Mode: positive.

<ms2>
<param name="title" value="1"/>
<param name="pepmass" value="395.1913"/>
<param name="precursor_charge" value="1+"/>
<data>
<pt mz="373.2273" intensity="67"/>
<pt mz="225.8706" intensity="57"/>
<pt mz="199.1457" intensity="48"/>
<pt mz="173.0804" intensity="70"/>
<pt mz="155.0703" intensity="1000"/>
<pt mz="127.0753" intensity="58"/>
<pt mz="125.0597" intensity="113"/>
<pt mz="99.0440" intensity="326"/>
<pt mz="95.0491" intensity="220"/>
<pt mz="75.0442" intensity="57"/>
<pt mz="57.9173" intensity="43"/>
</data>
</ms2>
C17H31O10+; most likely C17H30O10 as [M+H]+. No structure assigned. Estimated probability 0.78. Eluted at 5.9 min.
Possible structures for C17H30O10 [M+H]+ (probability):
  0.10 COCC1OC(OC2C3COC(O3)C(OC)C2OC)C(OC)C(OC)C1O (in silico)
  0.03 COCC1OC(OC2C3COC(O3)C(O)C2OC)C(OC)C(OC)C1OC (in silico)
  0.03 COCC1OC(OC2C=C(OC)C(O)OC2CO)C(OC)C(OC)C1OC
  0.03 COCC1OC(OC2C3COC(O3)C(OC)C2OC)C(O)C(OC)C1OC (in silico)
  0.81 something else
Fragment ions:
  m/z 75.0442 C3H7O2+
  m/z 95.0491 C6H7O+
  m/z 99.0440 C5H7O2+
  m/z 125.0597 C7H9O2+
  m/z 127.0753 C7H11O2+
  m/z 155.0703 C8H11O3+
  m/z 173.0804 C8H13O4+

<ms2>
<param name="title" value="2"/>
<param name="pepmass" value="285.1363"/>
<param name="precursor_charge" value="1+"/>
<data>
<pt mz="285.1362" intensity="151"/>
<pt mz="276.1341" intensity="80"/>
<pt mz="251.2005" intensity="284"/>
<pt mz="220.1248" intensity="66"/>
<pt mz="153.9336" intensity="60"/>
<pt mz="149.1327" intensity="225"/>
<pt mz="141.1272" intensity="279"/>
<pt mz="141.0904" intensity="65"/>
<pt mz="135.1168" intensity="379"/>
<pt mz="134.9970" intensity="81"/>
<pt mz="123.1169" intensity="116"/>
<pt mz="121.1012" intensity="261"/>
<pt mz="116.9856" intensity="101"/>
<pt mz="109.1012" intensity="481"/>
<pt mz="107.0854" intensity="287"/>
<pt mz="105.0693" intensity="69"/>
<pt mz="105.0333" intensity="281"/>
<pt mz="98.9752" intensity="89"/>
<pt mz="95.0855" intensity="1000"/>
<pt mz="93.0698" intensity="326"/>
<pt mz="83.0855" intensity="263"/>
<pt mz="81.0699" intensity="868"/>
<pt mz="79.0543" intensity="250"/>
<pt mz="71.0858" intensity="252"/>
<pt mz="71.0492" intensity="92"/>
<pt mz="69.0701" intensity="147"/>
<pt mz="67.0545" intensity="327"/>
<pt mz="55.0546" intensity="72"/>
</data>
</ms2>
Ion formula probably C14H22ClN2O2+. Estimated probability 0.64. Eluted at 6.1 min.
Possible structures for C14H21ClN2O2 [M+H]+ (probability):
  0.39 N-(1-adamantylcarbamoyl)-2-chloropropanamide, CC(Cl)C(=O)NC(=O)NC12CC3CC(CC(C3)C1)C2
  0.61 something else
Fragment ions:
  m/z 55.0546 C4H7+
  m/z 67.0545 C5H7+
  m/z 69.0701 C5H9+
  m/z 71.0492 C4H7O+
  m/z 71.0858 C5H11+
  m/z 79.0543 C6H7+
  m/z 81.0699 C6H9+
  m/z 83.0855 C6H11+
  m/z 93.0698 C7H9+
  m/z 95.0855 C7H11+
  m/z 98.9752 C3ClN2+
  m/z 105.0333 C7H5O+
  m/z 105.0693 C8H9+
  m/z 107.0854 C8H11+
  m/z 109.1012 C8H13+
  m/z 116.9856 C3H2ClN2O+
  m/z 121.1012 C9H13+
  m/z 123.1169 C9H15+
  m/z 135.1168 C10H15+
  m/z 141.0904 C8H13O2+
  m/z 141.1272 C9H17O+
  m/z 149.1327 C11H17+
  m/z 285.1362 C14H22ClN2O2+ (precursor)

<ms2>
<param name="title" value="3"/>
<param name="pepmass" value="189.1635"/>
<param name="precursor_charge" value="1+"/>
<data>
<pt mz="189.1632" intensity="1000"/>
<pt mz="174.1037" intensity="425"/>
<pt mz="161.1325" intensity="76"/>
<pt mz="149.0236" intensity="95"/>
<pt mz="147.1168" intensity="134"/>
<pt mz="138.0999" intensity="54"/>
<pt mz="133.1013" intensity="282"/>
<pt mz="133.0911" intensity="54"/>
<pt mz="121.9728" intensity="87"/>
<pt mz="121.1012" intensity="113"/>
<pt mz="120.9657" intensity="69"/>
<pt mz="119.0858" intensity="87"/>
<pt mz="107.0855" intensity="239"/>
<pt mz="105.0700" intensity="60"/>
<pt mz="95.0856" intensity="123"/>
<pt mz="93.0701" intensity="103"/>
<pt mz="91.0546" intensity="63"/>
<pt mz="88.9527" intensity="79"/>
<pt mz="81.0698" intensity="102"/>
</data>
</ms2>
The ion is C14H21+. Estimated probability 1.00. Eluted at 6.1 min.
Possible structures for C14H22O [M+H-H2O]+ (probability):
  0.09 C=C(C)C1CCC2(C)CCC(O)C=C2C1
  0.03 CC1(O)CCC2C=CCC3C(C21)C3(C)C (in silico)
  0.03 CC1=CC2(C=CC(C)O2)C(C(C)C)CC1
  0.85 something else
Fragment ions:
  m/z 81.0698 C6H9+
  m/z 91.0546 C7H7+
  m/z 93.0701 C7H9+
  m/z 95.0856 C7H11+
  m/z 105.0700 C8H9+
  m/z 107.0855 C8H11+
  m/z 119.0858 C9H11+
  m/z 121.1012 C9H13+
  m/z 133.1013 C10H13+
  m/z 147.1168 C11H15+
  m/z 161.1325 C12H17+
  m/z 189.1632 C14H21+ (precursor)

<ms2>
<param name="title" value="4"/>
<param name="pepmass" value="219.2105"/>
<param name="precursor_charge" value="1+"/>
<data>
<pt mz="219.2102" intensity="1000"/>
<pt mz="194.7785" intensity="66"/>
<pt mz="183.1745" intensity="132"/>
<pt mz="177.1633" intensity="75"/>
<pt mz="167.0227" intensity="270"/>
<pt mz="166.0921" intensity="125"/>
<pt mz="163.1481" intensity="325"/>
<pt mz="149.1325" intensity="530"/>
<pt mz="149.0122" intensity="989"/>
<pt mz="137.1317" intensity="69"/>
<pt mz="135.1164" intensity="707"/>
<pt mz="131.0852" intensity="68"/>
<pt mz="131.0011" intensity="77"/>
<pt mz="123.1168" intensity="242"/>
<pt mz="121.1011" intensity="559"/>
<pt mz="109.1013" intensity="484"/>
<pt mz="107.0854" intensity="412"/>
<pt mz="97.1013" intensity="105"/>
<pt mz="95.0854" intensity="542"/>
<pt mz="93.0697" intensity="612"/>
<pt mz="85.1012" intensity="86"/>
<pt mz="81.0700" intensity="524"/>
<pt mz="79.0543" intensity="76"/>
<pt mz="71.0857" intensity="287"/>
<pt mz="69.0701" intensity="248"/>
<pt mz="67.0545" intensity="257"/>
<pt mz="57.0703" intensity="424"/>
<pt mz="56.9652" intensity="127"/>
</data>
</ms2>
The ion is C16H27+. Estimated probability 1.00. Eluted at 6.1 min.
Fragment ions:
  m/z 57.0703 C4H9+
  m/z 67.0545 C5H7+
  m/z 69.0701 C5H9+
  m/z 71.0857 C5H11+
  m/z 79.0543 C6H7+
  m/z 81.0700 C6H9+
  m/z 85.1012 C6H13+
  m/z 93.0697 C7H9+
  m/z 95.0854 C7H11+
  m/z 97.1013 C7H13+
  m/z 107.0854 C8H11+
  m/z 109.1013 C8H13+
  m/z 121.1011 C9H13+
  m/z 123.1168 C9H15+
  m/z 135.1164 C10H15+
  m/z 137.1317 C10H17+
  m/z 149.1325 C11H17+
  m/z 163.1481 C12H19+
  m/z 177.1633 C13H21+
  m/z 219.2102 C16H27+ (precursor)

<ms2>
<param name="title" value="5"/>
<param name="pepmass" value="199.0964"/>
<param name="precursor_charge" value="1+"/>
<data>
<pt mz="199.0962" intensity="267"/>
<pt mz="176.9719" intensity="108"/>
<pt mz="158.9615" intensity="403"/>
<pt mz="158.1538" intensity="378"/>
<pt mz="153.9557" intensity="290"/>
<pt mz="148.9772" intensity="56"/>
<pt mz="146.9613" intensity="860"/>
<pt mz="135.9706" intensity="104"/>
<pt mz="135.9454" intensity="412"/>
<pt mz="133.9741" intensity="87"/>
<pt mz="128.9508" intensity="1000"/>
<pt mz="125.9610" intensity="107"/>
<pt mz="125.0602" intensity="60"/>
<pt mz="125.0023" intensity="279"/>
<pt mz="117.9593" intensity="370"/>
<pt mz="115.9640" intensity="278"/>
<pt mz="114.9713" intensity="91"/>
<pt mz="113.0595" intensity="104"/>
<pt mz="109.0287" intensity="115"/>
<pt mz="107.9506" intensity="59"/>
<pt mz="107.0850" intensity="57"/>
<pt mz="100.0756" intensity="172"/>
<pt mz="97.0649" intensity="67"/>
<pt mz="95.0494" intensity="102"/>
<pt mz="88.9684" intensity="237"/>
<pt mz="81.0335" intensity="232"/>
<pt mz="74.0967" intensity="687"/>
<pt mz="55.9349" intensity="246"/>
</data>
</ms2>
Ion formula probably C10H15O4+. The call may need more than this one scan. Much of the strong signal is not assigned to this ion. Eluted at 6.3 min.

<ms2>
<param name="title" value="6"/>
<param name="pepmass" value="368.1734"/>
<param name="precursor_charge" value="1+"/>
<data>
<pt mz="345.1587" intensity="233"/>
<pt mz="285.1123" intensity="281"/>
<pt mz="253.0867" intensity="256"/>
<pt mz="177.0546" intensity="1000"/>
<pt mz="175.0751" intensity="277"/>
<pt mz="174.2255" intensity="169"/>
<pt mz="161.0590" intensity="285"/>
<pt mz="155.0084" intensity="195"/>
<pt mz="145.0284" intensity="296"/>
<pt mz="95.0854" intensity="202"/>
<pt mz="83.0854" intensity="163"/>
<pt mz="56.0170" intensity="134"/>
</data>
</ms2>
Low-mass fragments fit 95.0854 C7H11+, 83.0854 C6H11+. No confident formula. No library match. Eluted at 6.4 min.

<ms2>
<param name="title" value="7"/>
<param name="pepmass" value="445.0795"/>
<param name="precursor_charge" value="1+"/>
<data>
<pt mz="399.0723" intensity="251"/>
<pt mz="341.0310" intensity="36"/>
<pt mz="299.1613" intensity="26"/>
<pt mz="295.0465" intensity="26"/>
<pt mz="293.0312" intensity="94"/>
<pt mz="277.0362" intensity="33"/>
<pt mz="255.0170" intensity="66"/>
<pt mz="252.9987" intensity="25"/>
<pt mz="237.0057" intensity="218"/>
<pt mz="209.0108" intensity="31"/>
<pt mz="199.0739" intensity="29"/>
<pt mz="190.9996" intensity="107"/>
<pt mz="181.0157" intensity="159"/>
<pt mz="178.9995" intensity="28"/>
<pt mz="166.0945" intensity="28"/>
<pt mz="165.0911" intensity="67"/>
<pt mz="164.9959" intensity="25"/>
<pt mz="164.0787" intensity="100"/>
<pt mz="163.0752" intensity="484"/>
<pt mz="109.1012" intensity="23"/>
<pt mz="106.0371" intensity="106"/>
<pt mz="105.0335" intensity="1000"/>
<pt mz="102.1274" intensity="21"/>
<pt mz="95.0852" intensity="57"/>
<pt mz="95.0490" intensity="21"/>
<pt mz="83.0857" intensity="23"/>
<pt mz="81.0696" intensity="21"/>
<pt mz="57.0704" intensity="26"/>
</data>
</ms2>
Low-mass fragments fit 95.0852 C7H11+. Ranked ion formulas (unconfirmed): C21H18ClN2O7+ 0.17. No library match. Eluted at 6.4 min.

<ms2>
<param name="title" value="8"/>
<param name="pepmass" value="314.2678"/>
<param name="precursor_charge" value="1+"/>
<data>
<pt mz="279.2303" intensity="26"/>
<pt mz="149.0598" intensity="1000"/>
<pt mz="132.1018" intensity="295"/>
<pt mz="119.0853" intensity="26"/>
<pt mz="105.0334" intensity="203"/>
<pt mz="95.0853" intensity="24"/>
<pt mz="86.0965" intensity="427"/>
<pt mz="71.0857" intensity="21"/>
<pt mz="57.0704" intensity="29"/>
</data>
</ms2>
C18H36NO3+; most likely C18H35NO3 as [M+H]+. No structure assigned. Eluted at 6.7 min.

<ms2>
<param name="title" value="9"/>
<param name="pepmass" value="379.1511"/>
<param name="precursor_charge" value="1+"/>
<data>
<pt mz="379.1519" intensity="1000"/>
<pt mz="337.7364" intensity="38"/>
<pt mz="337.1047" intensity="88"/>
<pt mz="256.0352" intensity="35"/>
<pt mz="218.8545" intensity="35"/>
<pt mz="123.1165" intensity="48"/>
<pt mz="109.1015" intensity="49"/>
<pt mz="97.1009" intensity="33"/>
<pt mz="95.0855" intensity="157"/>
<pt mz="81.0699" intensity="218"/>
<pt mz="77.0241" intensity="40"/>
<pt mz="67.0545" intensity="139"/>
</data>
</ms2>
Neutral losses: C3H6 to 337.1047. Low-mass fragments fit 123.1165 C9H15+, 109.1015 C8H13+, 97.1009 C7H13+, 95.0855 C7H11+, 81.0699 C6H9+, 77.0241 C2H5O3+, 67.0545 C5H7+. Ranked ion formulas (unconfirmed): C16H28O8P+ 0.39; C21H24NaO5+ 0.20. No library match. Eluted at 6.8 min.

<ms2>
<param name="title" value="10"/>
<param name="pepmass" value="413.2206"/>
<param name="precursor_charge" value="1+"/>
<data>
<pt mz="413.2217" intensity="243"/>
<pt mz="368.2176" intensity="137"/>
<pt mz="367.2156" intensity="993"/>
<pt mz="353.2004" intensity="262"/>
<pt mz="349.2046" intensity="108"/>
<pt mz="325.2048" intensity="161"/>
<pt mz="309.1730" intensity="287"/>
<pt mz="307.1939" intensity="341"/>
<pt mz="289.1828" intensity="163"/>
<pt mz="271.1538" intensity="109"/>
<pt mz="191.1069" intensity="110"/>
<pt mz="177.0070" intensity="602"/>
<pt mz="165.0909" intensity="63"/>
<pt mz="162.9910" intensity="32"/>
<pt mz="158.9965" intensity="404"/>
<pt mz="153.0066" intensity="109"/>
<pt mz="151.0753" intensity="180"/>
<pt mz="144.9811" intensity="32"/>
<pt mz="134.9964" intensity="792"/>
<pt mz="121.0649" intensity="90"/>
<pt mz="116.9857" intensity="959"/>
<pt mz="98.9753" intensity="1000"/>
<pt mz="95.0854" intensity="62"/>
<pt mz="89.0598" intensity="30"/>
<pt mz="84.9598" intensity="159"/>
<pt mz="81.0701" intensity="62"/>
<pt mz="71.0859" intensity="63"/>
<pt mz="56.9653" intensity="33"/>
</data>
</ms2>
Neutral losses: CH2O2 to 367.2156, C2H4O2 to 353.2004, CH2O2 + H2O to 349.2046. Low-mass fragments fit 121.0649 C8H9O+, 95.0854 C7H11+, 81.0701 C6H9+, 71.0859 C5H11+. Ranked ion formulas (unconfirmed): C19H33N4O4S+ 0.16. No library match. Eluted at 6.8 min.

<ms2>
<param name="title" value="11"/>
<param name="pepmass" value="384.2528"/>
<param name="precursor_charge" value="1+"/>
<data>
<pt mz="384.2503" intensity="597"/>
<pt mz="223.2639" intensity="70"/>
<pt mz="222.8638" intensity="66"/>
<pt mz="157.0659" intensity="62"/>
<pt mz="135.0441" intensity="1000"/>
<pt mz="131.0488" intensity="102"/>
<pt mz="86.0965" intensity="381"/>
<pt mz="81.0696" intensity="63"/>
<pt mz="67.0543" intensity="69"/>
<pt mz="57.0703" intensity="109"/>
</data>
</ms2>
Ranked ion formulas (unconfirmed): C24H34NO3+ 0.88. Top candidate: [M+H]+ of C24H33NO3. Assuming C24H34NO3+: assigned ions: 135.0441 C8H7O2+, 131.0488 C9H7O+, 86.0965 C5H12N+, 81.0696 C6H9+, 67.0543 C5H7+, 57.0703 C4H9+. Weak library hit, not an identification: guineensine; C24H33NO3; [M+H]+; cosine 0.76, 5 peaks. Eluted at 7.2 min.

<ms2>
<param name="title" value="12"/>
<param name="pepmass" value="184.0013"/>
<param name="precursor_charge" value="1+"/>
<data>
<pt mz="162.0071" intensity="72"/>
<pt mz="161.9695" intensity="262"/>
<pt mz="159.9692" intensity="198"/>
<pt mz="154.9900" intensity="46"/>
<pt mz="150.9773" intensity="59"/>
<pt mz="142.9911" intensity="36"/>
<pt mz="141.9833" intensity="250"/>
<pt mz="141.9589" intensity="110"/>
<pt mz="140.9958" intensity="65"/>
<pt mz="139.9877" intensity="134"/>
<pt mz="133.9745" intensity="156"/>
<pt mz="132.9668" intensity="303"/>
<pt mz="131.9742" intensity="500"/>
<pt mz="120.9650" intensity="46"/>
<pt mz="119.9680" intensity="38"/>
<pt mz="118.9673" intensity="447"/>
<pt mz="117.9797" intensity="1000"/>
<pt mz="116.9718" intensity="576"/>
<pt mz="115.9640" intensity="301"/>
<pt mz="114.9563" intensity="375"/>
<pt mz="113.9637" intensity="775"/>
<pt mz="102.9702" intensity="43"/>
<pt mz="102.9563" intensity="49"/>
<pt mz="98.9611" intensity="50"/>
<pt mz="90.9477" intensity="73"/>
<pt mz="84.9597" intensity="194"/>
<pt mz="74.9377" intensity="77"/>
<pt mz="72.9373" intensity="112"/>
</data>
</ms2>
Reads as inorganic or metal-containing ion. Estimated probability 0.80. Eluted at 7.3 min.

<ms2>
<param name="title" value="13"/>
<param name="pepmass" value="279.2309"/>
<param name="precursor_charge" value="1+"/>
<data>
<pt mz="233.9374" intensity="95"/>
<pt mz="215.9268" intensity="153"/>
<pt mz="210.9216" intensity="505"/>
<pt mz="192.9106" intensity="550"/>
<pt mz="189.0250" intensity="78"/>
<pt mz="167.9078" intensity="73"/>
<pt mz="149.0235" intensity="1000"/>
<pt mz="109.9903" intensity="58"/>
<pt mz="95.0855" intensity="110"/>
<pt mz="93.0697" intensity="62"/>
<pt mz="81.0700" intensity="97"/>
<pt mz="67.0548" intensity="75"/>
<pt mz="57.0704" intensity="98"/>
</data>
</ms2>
Ion formula probably C18H31O2+. A better scan would help confirm this. Much of the strong signal is not assigned to this ion. Eluted at 7.7 min.

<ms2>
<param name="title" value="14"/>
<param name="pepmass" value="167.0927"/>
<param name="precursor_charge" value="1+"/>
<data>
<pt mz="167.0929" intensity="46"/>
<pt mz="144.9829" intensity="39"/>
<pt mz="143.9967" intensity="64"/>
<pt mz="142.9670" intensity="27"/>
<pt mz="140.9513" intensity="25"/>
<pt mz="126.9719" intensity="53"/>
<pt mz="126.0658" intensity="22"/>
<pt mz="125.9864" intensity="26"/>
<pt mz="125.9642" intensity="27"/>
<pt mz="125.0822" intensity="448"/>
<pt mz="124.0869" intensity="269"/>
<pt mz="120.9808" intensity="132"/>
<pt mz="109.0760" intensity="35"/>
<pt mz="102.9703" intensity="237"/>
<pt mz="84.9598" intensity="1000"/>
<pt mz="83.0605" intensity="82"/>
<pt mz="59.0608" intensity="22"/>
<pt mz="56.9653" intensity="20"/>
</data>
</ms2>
Ion formula probably C7H11N4O+. Much of the strong signal is not assigned to this ion. Eluted at 7.8 min.

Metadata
Species: Homo sapiens
Mass spectrometer: Q Exactive
This injection: method: C18 RP-UHPLC Q Exactive positive; dilution factor: DF10; material: feces; dose: 50 mg feces
Study: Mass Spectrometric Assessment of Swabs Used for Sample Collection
Keywords: Swab, metabolomics, GNPS, feces
